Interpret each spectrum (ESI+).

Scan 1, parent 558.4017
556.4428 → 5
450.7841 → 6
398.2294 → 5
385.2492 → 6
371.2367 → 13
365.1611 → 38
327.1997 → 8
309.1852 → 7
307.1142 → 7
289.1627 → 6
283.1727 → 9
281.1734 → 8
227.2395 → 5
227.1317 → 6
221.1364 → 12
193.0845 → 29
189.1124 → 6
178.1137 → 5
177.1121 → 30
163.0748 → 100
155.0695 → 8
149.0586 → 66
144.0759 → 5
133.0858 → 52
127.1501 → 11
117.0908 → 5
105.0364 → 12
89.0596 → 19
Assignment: By mass alone: 144.0759 C5H10N3O2+, 133.0858 C6H13O3+, 117.0908 C6H13O2+, 89.0596 C4H9O2+. Commonly read as 133.0858 (polyethylene glycol unit), 89.0596 (polyethylene glycol unit), though other structures fit. No formula scored well. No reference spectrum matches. RT = 7.3 min

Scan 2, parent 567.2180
567.2182 → 100 (precursor)
564.3552 → 1
446.1858 → 5
445.1815 → 19 (C22H30NaO8+)
348.1124 → 4
347.1088 → 23 (C16H20NaO7+)
233.0771 → 3 (C11H14NaO4+)
149.0613 → 1
133.0852 → 1 (C6H13O3+)
Assignment: Likely formula C29H36O10 ([M+Na]+, ion C29H36NaO10+). Estimated probability 0.83. RT = 7.3 min

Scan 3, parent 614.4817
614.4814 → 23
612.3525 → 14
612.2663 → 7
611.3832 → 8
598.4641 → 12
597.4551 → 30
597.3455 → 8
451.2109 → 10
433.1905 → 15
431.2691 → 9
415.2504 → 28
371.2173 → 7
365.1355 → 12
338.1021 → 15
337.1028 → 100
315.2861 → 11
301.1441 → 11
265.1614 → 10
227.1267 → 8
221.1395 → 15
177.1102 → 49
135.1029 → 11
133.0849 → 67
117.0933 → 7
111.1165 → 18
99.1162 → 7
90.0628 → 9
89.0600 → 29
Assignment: Likely formula C31H64O10 ([M+NH4]+, ion C31H68NO10+). RT = 7.3 min

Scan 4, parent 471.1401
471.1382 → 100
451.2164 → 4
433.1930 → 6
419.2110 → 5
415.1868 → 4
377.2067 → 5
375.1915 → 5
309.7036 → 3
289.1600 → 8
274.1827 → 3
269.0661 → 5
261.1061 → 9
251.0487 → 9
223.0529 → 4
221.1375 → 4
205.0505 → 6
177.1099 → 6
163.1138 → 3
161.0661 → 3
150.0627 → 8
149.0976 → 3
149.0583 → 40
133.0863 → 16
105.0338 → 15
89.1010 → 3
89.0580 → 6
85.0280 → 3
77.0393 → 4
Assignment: By mass alone: 133.0863 C6H13O3+, 85.0280 C4H5O2+. Commonly read as 133.0863 (polyethylene glycol unit), though other structures fit. No formula scored well. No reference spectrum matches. RT = 7.4 min

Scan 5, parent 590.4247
574.4018 → 21
573.3998 → 15 (C31H57O9+ (NH3 lost))
381.1302 → 12
379.1521 → 9
365.1331 → 23
351.2166 → 7
337.1060 → 10
292.2306 → 24
291.2309 → 100 (C19H31O2+)
265.1737 → 8
261.1063 → 27
255.1621 → 8
248.2083 → 15
247.2048 → 67 (C17H27O+)
233.0770 → 8
211.1311 → 9
209.1494 → 11
209.1154 → 12
177.1115 → 18
168.1215 → 7
165.0890 → 18
163.1100 → 11
149.0942 → 15
147.0809 → 23 (C10H11O+)
133.0865 → 60
121.0636 → 29 (C8H9O+)
119.0479 → 11 (C8H7O+)
89.0606 → 12
Assignment: [M+NH4]+ of C31H56O9; best candidate, uncertain: CCCCCCCCCc1ccc(OCCOCCOCCOCCOCCOCCOCCOCCO)cc1. A better scan would help confirm this. Estimated probability 0.66. RT = 7.4 min.
Ranked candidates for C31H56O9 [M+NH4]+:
CCCCCCCCCc1ccc(OCCOCCOCCOCCOCCOCCOCCOCCO)cc1, p=66%
something else, p=34%

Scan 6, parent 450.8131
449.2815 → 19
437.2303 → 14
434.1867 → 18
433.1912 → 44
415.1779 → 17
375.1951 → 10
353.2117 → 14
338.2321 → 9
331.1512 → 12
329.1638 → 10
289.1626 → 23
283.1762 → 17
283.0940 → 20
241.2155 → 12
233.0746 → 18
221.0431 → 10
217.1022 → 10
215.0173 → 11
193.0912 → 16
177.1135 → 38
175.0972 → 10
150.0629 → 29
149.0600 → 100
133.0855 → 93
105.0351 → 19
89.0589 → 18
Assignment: By mass alone: 133.0855 C6H13O3+, 89.0589 C4H9O2+. Commonly read as 133.0855 (polyethylene glycol unit), 89.0589 (polyethylene glycol unit), though other structures fit. No formula scored well. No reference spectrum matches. RT = 7.4 min

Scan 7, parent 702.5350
702.5328 → 44 (precursor)
686.5123 → 8
685.5063 → 32 (C35H73O12+ (NH3 lost))
503.3038 → 12 (C22H47O12+)
385.1781 → 5
365.1327 → 18
353.2138 → 5
327.1983 → 7
315.2888 → 11 (C19H39O3+)
309.1918 → 6
283.1793 → 4
271.2636 → 8 (C17H35O2+)
265.1659 → 4
227.2331 → 6
221.1380 → 18 (C10H21O5+)
184.0737 → 4
177.1114 → 42 (C8H17O4+)
163.0748 → 24 (C10H11O2+)
141.1661 → 4
133.0860 → 100 (C6H13O3+)
131.0692 → 4 (C6H11O3+)
127.1481 → 4 (C9H19+)
117.0919 → 8
113.1322 → 5 (C8H17+)
89.0605 → 14
Assignment: Likely formula C35H72O12 ([M+NH4]+, ion C35H76NO12+). Estimated probability 0.76. RT = 7.4 min.
Ranked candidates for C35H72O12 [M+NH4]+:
CCCCCCCCCCCCCOCCOCCOCCOCCOCCOCCOCCOCCOCCOCCOCCO, p=32%
CC(C)CCCCCCCCCCOCCOCCOCCOCCOCCOCCOCCOCCOCCOCCOCCO, p=4%
something else, p=64%

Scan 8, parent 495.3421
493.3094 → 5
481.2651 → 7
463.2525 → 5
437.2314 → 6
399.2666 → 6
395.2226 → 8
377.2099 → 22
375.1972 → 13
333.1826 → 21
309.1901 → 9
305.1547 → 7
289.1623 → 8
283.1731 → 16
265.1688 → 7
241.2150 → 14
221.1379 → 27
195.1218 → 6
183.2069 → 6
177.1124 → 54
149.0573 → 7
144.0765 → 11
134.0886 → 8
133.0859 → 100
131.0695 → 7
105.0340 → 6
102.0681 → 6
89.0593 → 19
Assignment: By mass alone: 133.0859 C6H13O3+, 89.0593 C4H9O2+. Commonly read as 133.0859 (polyethylene glycol unit), 89.0593 (polyethylene glycol unit), though other structures fit. No formula scored well. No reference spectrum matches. RT = 7.4 min

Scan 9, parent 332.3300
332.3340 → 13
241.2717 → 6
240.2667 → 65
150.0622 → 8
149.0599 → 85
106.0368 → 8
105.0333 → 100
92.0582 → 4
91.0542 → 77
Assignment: Tentative composition C23H42N+. A better scan would help confirm this. Much of the strong signal is not assigned to this ion. RT = 7.4 min

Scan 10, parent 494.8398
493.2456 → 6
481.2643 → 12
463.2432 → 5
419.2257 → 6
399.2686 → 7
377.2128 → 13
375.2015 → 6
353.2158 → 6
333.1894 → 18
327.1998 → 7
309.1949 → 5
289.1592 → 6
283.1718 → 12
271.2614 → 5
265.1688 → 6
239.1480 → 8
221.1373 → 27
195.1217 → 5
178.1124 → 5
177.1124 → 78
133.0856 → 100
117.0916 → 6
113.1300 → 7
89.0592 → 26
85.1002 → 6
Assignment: By mass alone: 133.0856 C6H13O3+, 89.0592 C4H9O2+, 85.1002 C6H13+. Commonly read as 133.0856 (polyethylene glycol unit), 89.0592 (polyethylene glycol unit), though other structures fit. No formula scored well. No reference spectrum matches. RT = 7.4 min

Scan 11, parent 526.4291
510.4108 → 5
509.4014 → 7 (C27H57O8+ (NH3 lost))
505.2987 → 4
494.8159 → 6
494.3138 → 6
483.2953 → 4
407.1398 → 5
337.1017 → 4
327.1974 → 12
277.0964 → 6
233.0673 → 5
184.0727 → 10 (C9H12O4+•)
177.1104 → 18
150.0639 → 12
149.0593 → 100 (C9H9O2+)
133.0854 → 33
127.1457 → 4
111.1169 → 7 (C8H15+)
105.0335 → 14 (C7H5O+)
89.0585 → 20
Assignment: Tentative composition C27H60NO8+. A better scan would help confirm this. Estimated probability 0.86. RT = 7.4 min.
Ranked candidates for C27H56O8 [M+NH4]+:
CCCCCCCCCCCCCOCCOCCOCCOCCOCCOCCOCCO, p=9%
CC(C)CCCCCCCCCCOCCOCCOCCOCCOCCOCCOCCO, p=5%
something else, p=86%

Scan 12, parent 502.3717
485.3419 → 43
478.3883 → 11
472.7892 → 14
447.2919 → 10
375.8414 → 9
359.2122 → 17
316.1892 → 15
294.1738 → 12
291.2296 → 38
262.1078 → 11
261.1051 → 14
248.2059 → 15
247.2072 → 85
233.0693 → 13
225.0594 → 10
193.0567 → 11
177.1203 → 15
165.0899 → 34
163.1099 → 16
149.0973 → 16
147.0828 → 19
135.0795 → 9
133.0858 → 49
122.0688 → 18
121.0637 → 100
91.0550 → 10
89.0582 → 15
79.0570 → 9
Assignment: The ion is C27H52NO7+. RT = 7.4 min

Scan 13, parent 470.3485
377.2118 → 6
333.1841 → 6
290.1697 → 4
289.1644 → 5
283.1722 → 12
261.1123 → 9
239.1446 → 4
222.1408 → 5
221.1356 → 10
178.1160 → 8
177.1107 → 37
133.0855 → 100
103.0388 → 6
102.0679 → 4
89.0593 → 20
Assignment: By mass alone: 133.0855 C6H13O3+, 103.0388 C4H7O3+, 89.0593 C4H9O2+. Commonly read as 133.0855 (polyethylene glycol unit), 89.0593 (polyethylene glycol unit), though other structures fit. No formula scored well. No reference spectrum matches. RT = 7.4 min

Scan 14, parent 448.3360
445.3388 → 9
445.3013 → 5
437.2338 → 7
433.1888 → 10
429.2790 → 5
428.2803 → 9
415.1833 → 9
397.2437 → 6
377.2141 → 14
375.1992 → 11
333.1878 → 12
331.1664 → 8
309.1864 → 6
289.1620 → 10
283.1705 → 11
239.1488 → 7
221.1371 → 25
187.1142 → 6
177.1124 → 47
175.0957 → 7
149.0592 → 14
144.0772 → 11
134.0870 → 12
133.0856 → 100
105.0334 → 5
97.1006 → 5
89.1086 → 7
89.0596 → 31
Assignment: By mass alone: 133.0856 C6H13O3+, 97.1006 C7H13+, 89.0596 C4H9O2+. Commonly read as 133.0856 (polyethylene glycol unit), 89.0596 (polyethylene glycol unit), though other structures fit. No formula scored well. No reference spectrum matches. RT = 7.5 min

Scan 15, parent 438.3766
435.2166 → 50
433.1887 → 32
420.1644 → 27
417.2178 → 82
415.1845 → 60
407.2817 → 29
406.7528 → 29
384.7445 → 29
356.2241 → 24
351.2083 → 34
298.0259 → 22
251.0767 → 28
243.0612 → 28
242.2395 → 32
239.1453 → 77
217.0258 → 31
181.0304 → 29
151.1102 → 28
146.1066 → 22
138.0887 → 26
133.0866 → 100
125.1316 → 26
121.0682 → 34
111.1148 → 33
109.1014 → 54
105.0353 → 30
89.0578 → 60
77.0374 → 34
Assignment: Tentative composition C23H52NO6+. A better scan would help confirm this. Much of the strong signal is not assigned to this ion. RT = 7.5 min

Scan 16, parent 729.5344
729.5262 → 7 (precursor)
727.4775 → 6
726.4712 → 19
725.5101 → 7
725.4583 → 6
664.4677 → 7
663.4781 → 14
547.3242 → 8
443.2110 → 6
423.1834 → 6
365.1282 → 5 (C11H25O13+)
331.2318 → 8
296.1854 → 8
267.1549 → 5
221.1390 → 10
221.1072 → 7
184.0790 → 8
183.2107 → 18 (C13H27+)
177.1124 → 51 (C8H17O4+)
161.1205 → 10
144.0945 → 5
133.0855 → 100 (C6H13O3+)
131.0835 → 5
127.1525 → 7
117.0914 → 8 (C6H13O2+)
111.1206 → 5
109.1012 → 7 (C8H13+)
89.0600 → 29 (C4H9O2+)
Assignment: Likely formula C37H76O13 ([M+H]+, ion C37H77O13+). Estimated probability 0.74. RT = 7.5 min.
Ranked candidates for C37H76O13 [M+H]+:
CCCCCCCCCCCCCOCCOCCOCCOCCOCCOCCOCCOCCOCCOCCOCCOCCO, p=20%
CC(C)CCCCCCCCCCOCCOCCOCCOCCOCCOCCOCCOCCOCCOCCOCCOCCO, p=3%
something else, p=77%

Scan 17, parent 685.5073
683.7448 → 6
682.5534 → 7
682.4528 → 17
682.4001 → 13
682.3356 → 7
619.4445 → 12
447.3788 → 6
407.2766 → 5
385.1770 → 10
375.2553 → 7
366.1457 → 6
365.1406 → 7
337.1027 → 23
316.2997 → 7
315.2974 → 6
309.0950 → 8
271.2615 → 9 (C17H35O2+)
265.1617 → 8
223.1516 → 8
183.2125 → 6
178.1178 → 6
177.1110 → 62 (C8H17O4+)
163.0719 → 7
133.0848 → 100 (C6H13O3+)
127.1478 → 10 (C9H19+)
97.1012 → 7 (C7H13+)
90.0622 → 5
89.0599 → 43 (C4H9O2+)
Assignment: Tentative composition C35H73O12+. Estimated probability 0.57. RT = 7.6 min.
Ranked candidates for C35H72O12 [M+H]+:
CCCCCCCCCCCCCOCCOCCOCCOCCOCCOCCOCCOCCOCCOCCOCCO, p=13%
CC(C)CCCCCCCCCCOCCOCCOCCOCCOCCOCCOCCOCCOCCOCCOCCO, p=4%
something else, p=83%

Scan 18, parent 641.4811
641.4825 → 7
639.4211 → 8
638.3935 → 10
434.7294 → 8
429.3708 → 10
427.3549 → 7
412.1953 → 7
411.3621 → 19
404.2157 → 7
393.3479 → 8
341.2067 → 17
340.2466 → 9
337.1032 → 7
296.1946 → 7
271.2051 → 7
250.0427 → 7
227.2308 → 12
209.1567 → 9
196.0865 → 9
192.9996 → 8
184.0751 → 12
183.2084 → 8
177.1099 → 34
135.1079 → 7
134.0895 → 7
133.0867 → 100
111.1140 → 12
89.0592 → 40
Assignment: Tentative composition C33H69O11+. A better scan would help confirm this. RT = 7.6 min

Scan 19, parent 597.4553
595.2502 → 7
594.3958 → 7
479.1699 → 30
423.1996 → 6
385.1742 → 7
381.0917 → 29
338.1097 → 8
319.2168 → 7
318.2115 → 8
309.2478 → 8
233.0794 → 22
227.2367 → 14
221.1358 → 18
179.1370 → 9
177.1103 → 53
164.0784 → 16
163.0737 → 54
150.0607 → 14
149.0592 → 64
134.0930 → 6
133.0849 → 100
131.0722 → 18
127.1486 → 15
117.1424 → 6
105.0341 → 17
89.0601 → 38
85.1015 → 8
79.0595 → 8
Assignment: Tentative composition C31H65O10+. RT = 7.6 min

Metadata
Organism or sample type: Homo sapiens
Mass spectrometer: maXis
Study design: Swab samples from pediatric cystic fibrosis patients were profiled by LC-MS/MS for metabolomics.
Clinical group: pediatric cystic fibrosis
Method: maXis LC-MS/MS
Project: Pediatric CF samples
